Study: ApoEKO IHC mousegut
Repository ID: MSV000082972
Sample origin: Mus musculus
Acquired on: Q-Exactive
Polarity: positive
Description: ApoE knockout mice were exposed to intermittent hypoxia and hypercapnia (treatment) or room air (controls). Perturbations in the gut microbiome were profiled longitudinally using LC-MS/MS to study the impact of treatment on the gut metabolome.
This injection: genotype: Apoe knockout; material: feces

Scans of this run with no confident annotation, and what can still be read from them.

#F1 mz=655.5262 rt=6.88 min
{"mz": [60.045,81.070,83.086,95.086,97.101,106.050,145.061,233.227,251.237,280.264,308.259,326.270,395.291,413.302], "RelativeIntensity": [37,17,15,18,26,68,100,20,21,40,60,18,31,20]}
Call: C37H71N2O7+; most likely C37H70N2O7 as [M+H]+. No structure assigned.
Ranked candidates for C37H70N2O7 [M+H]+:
CC(C)CCCCCCCCCCCC(=O)OC(CCCCCCCCCCCC(C)C)CC(=O)NCC(=O)NC(CO)C(=O)O: 0.30
NAGlySer 15:0/17:0, CCCCCCCCCCCCCCC(=O)OC(CCCCCCCC)CCCCCCCC(=O)NCC(=O)NC(CO)C(=O)O: 0.03
none of these: 0.67
Assigned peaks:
m/z 60.045 C2H6NO+
m/z 81.070 C6H9+
m/z 83.086 C6H11+
m/z 95.086 C7H11+
m/z 97.101 C7H13+
m/z 106.050 C3H8NO3+
m/z 145.061 C5H9N2O3+
m/z 233.227 C17H29+
m/z 251.237 C17H31O+
m/z 280.264 C18H34NO+
m/z 308.259 C19H34NO2+
m/z 326.270 C19H36NO3+
m/z 395.291 C22H39N2O4+
m/z 413.302 C22H41N2O5+

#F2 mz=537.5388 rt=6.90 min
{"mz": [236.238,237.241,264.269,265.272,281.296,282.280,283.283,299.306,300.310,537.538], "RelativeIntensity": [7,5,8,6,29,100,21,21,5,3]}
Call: [M+H]+ of C34H68N2O2; a weak lead is N-[2-(hexadecanoylamino)ethyl]hexadecanamide, CCCCCCCCCCCCCCCC(=O)NCCNC(=O)CCCCCCCCCCCCCCC or something close to it.
Ranked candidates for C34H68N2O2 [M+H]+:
N-[2-(hexadecanoylamino)ethyl]hexadecanamide, CCCCCCCCCCCCCCCC(=O)NCCNC(=O)CCCCCCCCCCCCCCC: 0.67
none of these: 0.33
Assigned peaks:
m/z 236.238 C16H30N+
m/z 264.269 C18H34N+
m/z 281.296 C18H37N2+
m/z 282.280 C18H36NO+
m/z 299.306 C18H39N2O+
m/z 537.538 C34H69N2O2+ (precursor)

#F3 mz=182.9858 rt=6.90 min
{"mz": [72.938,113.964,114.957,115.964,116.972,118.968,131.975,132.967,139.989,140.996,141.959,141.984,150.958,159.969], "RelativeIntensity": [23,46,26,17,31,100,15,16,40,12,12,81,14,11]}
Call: Likely inorganic or metal-containing ion.

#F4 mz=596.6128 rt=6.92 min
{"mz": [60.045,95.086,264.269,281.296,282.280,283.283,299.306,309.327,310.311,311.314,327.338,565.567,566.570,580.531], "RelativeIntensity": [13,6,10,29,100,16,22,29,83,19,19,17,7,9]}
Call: Best ion formula, uncertain: C37H78N3O2+.
Ranked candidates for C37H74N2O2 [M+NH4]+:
N-[2-(heptadecanoylamino)ethyl]octadecanamide, CCCCCCCCCCCCCCCCCC(=O)NCCNC(=O)CCCCCCCCCCCCCCCC: 0.50
none of these: 0.50
Assigned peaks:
m/z 60.045 C2H6NO+
m/z 95.086 C7H11+
m/z 264.269 C18H34N+
m/z 281.296 C18H37N2+
m/z 282.280 C18H36NO+
m/z 299.306 C18H39N2O+
m/z 309.327 C20H41N2+
m/z 310.311 C20H40NO+
m/z 327.338 C20H43N2O+
m/z 565.567 C36H73N2O2+

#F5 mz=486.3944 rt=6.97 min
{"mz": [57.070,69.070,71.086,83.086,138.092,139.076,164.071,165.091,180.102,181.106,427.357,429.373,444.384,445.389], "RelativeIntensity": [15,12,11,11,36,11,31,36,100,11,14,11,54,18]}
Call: C31H52NO3+; most likely C31H51NO3 as [M+H]+. No structure assigned.
Assigned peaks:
m/z 57.070 C4H9+
m/z 69.070 C5H9+
m/z 71.086 C5H11+
m/z 83.086 C6H11+
m/z 138.092 C8H12NO+
m/z 139.076 C8H11O2+
m/z 164.071 C9H10NO2+
m/z 165.091 C10H13O2+
m/z 180.102 C10H14NO2+
m/z 427.357 C29H47O2+
m/z 429.373 C29H49O2+
m/z 444.384 C29H50NO2+

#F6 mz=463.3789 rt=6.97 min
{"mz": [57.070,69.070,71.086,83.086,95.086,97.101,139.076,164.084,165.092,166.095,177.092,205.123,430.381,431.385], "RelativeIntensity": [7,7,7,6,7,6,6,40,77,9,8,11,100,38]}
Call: Composition C29H51O4+; not identified further. Another ion of the same compound would help confirm this.

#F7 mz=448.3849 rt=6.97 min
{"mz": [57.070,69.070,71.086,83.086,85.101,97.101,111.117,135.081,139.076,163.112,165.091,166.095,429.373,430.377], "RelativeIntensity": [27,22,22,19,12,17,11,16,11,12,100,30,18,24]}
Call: Low-mass fragments fit 163.112 C11H15O+, 139.076 C8H11O2+, 135.081 C9H11O+, 111.117 C8H15+, 97.101 C7H13+, 85.101 C6H13+, 83.086 C6H11+, 71.086 C5H11+, 69.070 C5H9+, 57.070 C4H9+.

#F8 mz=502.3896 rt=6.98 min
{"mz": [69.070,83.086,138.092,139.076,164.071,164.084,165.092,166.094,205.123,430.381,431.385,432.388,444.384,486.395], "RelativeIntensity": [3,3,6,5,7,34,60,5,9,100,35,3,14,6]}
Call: Best ion formula, uncertain: C31H52NO4+.
Assigned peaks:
m/z 138.092 C8H12NO+
m/z 139.076 C8H11O2+
m/z 164.071 C9H10NO2+
m/z 164.084 C10H12O2+•
m/z 165.092 C10H13O2+
m/z 205.123 C13H17O2+
m/z 430.381 C29H50O2+•
m/z 444.384 C29H50NO2+

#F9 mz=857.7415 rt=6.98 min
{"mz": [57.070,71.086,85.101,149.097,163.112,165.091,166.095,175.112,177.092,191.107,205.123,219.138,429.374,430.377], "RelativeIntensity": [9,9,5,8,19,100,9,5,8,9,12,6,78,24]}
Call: Best ion formula, uncertain: C58H97O4+. Another ion of the same compound would help confirm this.
Assigned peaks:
m/z 57.070 C4H9+
m/z 71.086 C5H11+
m/z 85.101 C6H13+
m/z 149.097 C10H13O+
m/z 163.112 C11H15O+
m/z 165.091 C10H13O2+
m/z 175.112 C12H15O+
m/z 177.092 C11H13O2+
m/z 191.107 C12H15O2+
m/z 205.123 C13H17O2+
m/z 219.138 C14H19O2+
m/z 429.374 C29H49O2+

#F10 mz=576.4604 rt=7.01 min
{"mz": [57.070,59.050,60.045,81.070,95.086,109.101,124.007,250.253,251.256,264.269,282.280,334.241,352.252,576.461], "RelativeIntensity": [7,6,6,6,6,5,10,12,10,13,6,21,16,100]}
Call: Composition C33H63NNaO5+; not identified further. Another ion of the same compound would help confirm this.
Assigned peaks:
m/z 57.070 C4H9+
m/z 59.050 C3H7O+
m/z 60.045 C2H6NO+
m/z 81.070 C6H9+
m/z 95.086 C7H11+
m/z 109.101 C8H13+
m/z 250.253 C17H32N+
m/z 264.269 C18H34N+
m/z 282.280 C18H36NO+
m/z 576.461 C33H63NNaO5+ (precursor)

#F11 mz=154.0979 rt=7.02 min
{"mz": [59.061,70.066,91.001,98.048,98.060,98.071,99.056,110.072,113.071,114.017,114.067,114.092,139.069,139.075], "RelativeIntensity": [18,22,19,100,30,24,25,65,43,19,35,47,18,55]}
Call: Best ion formula, uncertain: C7H12N3O+. This scan alone may not settle the call.
Assigned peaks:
m/z 59.061 C2H7N2+
m/z 70.066 C4H8N+
m/z 98.060 C5H8NO+
m/z 98.071 C4H8N3+
m/z 99.056 C4H7N2O+
m/z 110.072 C5H8N3+
m/z 113.071 C5H9N2O+
m/z 114.067 C4H8N3O+
m/z 114.092 C6H12NO+
m/z 139.075 C6H9N3O+•

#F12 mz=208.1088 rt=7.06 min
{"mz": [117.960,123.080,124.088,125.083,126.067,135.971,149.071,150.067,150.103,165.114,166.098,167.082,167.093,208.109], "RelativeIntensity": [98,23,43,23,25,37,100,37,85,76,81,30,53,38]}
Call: Best ion formula, uncertain: C10H14N3O2+. This spectrum alone may not be enough to confirm it.
Assigned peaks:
m/z 123.080 C6H9N3+•
m/z 124.088 C6H10N3+
m/z 126.067 C5H8N3O+
m/z 149.071 C8H9N2O+
m/z 150.067 C7H8N3O+
m/z 150.103 C8H12N3+
m/z 166.098 C8H12N3O+
m/z 167.082 C8H11N2O2+
m/z 208.109 C10H14N3O2+ (precursor)

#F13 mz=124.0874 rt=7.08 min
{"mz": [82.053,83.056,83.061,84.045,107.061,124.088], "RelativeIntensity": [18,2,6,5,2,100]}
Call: Best ion formula, uncertain: C6H10N3+.
Assigned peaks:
m/z 83.061 C4H7N2+
m/z 107.061 C6H7N2+
m/z 124.088 C6H10N3+ (precursor)

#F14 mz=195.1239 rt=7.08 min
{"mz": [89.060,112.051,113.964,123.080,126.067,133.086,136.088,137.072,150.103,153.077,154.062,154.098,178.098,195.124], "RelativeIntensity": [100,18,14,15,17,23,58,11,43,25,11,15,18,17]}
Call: Best ion formula, uncertain: C9H15N4O+. This spectrum alone may not be enough to confirm it.
Ranked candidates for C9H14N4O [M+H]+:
N#CCCN(CCC#N)CCC(N)=O (in silico): 0.14
none of these: 0.86
Assigned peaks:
m/z 112.051 C4H6N3O+
m/z 123.080 C6H9N3+•
m/z 126.067 C5H8N3O+
m/z 136.088 C7H10N3+
m/z 137.072 C7H9N2O+
m/z 150.103 C8H12N3+
m/z 153.077 C6H9N4O+
m/z 154.098 C7H12N3O+
m/z 178.098 C9H12N3O+
m/z 195.124 C9H15N4O+ (precursor)

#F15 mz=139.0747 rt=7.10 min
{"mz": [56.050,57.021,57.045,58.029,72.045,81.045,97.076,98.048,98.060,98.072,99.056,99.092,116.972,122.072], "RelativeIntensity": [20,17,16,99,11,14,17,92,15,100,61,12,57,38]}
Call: Low-mass fragments fit 122.072 C6H8N3+, 99.056 C4H7N2O+, 98.072 C4H8N3+, 98.060 C5H8NO+, 97.076 C5H9N2+, 81.045 C4H5N2+, 72.045 C3H6NO+.
